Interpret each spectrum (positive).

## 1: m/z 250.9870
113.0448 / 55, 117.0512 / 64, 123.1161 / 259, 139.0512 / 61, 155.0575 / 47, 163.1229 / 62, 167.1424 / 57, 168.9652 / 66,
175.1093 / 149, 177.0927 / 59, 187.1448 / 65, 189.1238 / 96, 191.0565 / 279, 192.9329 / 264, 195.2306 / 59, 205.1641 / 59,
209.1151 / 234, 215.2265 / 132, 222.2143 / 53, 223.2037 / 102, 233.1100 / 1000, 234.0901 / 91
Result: Reads as inorganic or metal-containing ion. This scan alone may not settle the call. RT = 84.1 min

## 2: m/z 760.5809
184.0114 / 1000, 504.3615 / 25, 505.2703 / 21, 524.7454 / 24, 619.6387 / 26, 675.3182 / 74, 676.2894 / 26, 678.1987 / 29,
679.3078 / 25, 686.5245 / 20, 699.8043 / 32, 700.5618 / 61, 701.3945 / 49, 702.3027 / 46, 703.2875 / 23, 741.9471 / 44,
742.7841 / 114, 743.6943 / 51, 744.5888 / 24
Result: Ion formula probably C42H83NO8P+. This scan alone may not settle the call. RT = 84.3 min

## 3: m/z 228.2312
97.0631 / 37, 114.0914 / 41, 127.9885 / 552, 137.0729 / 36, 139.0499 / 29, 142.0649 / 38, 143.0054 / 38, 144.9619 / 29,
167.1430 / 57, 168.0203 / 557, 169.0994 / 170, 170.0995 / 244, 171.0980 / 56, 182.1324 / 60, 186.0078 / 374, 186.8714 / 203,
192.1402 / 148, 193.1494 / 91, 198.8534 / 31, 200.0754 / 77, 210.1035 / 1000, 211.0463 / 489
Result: Ion formula probably C14H30NO+. Much of the strong signal is not assigned to this ion. RT = 84.3 min

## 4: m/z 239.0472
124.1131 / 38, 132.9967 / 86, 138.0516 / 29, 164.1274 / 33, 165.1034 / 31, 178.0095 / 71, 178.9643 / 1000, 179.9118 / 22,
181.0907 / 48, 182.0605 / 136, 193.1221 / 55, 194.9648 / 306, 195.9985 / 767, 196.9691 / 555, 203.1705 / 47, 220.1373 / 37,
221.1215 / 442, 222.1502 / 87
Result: Reads as inorganic or metal-containing ion. This scan alone may not settle the call. RT = 84.3 min

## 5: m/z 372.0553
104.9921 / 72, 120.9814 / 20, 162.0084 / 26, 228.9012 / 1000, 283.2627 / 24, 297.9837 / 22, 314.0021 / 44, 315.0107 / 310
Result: Reads as inorganic or metal-containing ion. This scan alone may not settle the call. RT = 84.4 min

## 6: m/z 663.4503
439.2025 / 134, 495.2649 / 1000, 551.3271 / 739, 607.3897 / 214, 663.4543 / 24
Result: [M+H]+ of C42H63O4P; best candidate, uncertain: Tris(2,4-di-tert-butylphenyl)phosphate, CC(C)(C)c1ccc(OP(=O)(Oc2ccc(C(C)(C)C)cc2C(C)(C)C)Oc2ccc(C(C)(C)C)cc2C(C)(C)C)c(C(C)(C)C)c1. Likely class: Organic phosphoric acids and derivatives. RT = 84.6 min.
Assigned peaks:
  439.2025 = C26H32O4P+
  495.2649 = C30H40O4P+
  551.3271 = C34H48O4P+
  607.3897 = C38H56O4P+ (C4H8 lost)
  663.4543 = C42H64O4P+ precursor
Structure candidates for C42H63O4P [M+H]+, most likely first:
  Tris(2,4-di-tert-butylphenyl)phosphate, CC(C)(C)c1ccc(OP(=O)(Oc2ccc(C(C)(C)C)cc2C(C)(C)C)Oc2ccc(C(C)(C)C)cc2C(C)(C)C)c(C(C)(C)C)c1: 0.54
  tris(3,5-ditert-butylphenyl) phosphate, CC(C)(C)c1cc(OP(=O)(Oc2cc(C(C)(C)C)cc(C(C)(C)C)c2)Oc2cc(C(C)(C)C)cc(C(C)(C)C)c2)cc(C(C)(C)C)c1: 0.04
  other: 0.42

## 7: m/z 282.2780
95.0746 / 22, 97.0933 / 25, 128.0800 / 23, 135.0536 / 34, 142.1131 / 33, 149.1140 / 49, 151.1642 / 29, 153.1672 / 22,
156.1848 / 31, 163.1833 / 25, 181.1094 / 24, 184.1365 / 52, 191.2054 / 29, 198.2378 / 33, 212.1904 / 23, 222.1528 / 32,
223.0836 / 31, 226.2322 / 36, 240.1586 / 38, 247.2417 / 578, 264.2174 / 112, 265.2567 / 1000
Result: Composition C18H36NO+; not identified further. Much of the strong signal is not assigned to this ion. RT = 84.7 min

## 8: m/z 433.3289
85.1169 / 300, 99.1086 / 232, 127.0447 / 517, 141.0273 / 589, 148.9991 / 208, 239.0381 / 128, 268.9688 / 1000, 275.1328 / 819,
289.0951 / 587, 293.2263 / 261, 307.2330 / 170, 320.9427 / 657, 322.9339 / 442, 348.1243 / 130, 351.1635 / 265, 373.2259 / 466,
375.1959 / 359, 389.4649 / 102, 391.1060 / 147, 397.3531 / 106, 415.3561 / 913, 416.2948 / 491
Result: Ion formula probably C27H45O4+. Much of the strong signal is not assigned to this ion. RT = 84.7 min

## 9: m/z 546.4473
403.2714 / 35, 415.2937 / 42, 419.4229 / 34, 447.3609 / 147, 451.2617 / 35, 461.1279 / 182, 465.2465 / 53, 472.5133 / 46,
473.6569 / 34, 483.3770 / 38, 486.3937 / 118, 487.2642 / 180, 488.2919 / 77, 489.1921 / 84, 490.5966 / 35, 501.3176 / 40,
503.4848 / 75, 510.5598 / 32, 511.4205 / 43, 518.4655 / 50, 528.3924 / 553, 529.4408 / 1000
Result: Ion formula probably C34H60NO4+. This scan alone may not settle the call. RT = 84.7 min

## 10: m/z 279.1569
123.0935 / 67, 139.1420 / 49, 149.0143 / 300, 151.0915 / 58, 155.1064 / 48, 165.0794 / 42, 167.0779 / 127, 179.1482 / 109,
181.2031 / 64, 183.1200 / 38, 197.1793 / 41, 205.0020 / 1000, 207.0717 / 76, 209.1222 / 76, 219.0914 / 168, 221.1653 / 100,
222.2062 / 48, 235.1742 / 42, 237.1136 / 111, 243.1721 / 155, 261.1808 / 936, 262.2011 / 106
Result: Ion formula probably C16H23O4+. This scan alone may not settle the call. Much of the strong signal is not assigned to this ion. RT = 84.7 min

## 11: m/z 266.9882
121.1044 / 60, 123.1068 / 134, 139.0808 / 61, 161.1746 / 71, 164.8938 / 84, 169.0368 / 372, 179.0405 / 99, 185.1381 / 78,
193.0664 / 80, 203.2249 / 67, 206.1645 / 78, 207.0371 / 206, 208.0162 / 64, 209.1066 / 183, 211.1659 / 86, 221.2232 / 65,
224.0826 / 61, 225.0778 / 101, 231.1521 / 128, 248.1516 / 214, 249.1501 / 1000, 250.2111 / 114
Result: Reads as inorganic or metal-containing ion. This scan alone may not settle the call. RT = 84.8 min

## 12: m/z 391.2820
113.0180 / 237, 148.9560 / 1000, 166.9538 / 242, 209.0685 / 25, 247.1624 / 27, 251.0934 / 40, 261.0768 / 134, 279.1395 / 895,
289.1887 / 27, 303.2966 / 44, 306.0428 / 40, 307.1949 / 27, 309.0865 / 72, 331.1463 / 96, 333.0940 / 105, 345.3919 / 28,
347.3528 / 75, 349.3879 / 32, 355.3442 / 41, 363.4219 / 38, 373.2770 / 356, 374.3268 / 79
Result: Ion formula probably C24H39O4+. Much of the strong signal is not assigned to this ion. RT = 84.8 min

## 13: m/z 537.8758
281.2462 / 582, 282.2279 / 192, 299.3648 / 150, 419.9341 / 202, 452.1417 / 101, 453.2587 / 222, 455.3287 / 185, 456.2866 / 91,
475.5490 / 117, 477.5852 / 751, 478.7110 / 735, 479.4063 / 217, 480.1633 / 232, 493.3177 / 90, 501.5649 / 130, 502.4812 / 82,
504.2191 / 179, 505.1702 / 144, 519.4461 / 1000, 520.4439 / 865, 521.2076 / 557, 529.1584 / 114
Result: Reads as inorganic or metal-containing ion. This scan alone may not settle the call. RT = 84.9 min

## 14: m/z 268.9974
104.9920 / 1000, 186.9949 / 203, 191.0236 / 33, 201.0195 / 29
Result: Probably not a sample metabolite as such: salt cluster ion, C6H9O6Na4+. RT = 85.0 min

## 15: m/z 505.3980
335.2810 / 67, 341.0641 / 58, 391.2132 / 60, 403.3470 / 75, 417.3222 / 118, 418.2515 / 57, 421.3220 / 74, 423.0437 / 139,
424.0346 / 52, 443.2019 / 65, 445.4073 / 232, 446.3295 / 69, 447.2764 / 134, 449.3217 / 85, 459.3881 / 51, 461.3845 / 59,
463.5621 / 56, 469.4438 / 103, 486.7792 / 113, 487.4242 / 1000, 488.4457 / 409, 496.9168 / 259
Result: Ion formula probably C30H53N2O4+. This scan alone may not settle the call. RT = 85.1 min

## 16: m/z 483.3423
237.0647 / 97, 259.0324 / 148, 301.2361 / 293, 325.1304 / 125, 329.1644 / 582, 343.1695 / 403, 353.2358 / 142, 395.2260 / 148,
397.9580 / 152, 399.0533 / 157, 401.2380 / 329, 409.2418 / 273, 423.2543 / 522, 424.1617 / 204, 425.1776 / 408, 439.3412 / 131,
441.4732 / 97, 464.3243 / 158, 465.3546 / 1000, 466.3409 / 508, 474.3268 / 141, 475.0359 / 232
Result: Ion formula probably C29H48NaO4+. This ion alone may not settle the call. RT = 85.1 min

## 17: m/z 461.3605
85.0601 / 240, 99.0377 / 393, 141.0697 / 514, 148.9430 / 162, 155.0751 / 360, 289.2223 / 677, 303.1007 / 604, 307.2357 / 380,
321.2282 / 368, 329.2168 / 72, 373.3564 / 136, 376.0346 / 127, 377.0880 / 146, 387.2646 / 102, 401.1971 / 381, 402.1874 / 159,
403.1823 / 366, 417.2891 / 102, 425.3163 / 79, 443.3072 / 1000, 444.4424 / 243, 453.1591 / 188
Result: Ion formula probably C29H49O4+. This scan alone may not settle the call. Much of the strong signal is not assigned to this ion. RT = 85.2 min

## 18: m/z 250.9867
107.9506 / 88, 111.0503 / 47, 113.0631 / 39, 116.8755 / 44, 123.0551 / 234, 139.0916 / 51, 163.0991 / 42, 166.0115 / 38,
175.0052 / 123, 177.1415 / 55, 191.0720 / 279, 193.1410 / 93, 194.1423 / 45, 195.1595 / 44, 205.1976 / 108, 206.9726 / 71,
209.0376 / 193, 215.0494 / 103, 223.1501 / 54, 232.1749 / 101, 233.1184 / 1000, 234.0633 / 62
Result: Reads as inorganic or metal-containing ion. This scan alone may not settle the call. RT = 85.2 min

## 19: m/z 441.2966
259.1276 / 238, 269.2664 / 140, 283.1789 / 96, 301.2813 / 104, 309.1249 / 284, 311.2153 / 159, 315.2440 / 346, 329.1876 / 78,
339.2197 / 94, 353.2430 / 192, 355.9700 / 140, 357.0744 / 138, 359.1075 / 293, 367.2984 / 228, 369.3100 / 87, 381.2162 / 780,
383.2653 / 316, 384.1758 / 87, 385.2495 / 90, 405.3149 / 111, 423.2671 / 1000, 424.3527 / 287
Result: Ion formula probably C26H42NaO4+. This ion alone may not settle the call. RT = 85.3 min

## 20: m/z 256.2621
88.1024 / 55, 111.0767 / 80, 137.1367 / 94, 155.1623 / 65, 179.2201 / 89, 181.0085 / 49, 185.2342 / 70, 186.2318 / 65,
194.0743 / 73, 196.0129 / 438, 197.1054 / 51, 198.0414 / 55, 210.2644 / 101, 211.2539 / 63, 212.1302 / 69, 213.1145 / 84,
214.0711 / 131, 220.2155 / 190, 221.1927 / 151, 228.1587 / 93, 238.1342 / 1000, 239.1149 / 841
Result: Ion formula probably C16H34NO+. Much of the strong signal is not assigned to this ion. RT = 85.3 min

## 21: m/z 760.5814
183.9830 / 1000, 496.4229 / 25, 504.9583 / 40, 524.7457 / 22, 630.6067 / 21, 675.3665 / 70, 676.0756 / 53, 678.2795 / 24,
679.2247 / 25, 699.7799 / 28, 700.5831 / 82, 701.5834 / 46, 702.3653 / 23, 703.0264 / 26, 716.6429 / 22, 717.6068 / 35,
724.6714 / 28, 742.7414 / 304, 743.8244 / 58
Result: Ion formula probably C42H83NO8P+. Much of the strong signal is not assigned to this ion. RT = 85.4 min

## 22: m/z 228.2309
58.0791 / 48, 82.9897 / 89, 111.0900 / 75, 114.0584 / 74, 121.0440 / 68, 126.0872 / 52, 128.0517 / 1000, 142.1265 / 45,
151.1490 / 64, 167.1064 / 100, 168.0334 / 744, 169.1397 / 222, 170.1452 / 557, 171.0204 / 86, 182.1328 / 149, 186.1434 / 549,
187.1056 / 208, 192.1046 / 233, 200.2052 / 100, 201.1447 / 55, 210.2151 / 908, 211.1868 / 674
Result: Ion formula probably C14H30NO+. This scan alone may not settle the call. Much of the strong signal is not assigned to this ion. RT = 85.4 min

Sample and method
Species: Homo sapiens
Acquired on: LTQ Orbitrap Velos
Preparation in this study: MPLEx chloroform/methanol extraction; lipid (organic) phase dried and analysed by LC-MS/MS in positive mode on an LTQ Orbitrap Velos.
This injection: time: 0 hours; treatment: icMERS-CoV infection; method: lipidomics, positive mode; material: Calu-3 2B4 cells
Title: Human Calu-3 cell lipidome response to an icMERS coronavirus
